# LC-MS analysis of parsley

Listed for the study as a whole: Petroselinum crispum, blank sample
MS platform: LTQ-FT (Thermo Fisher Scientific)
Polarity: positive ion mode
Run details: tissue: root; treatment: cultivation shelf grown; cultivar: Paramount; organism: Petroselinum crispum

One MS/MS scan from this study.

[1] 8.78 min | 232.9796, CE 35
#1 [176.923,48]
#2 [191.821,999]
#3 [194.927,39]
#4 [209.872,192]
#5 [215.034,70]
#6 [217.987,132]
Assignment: Reads as inorganic or metal-containing ion. Confidence 0.80.
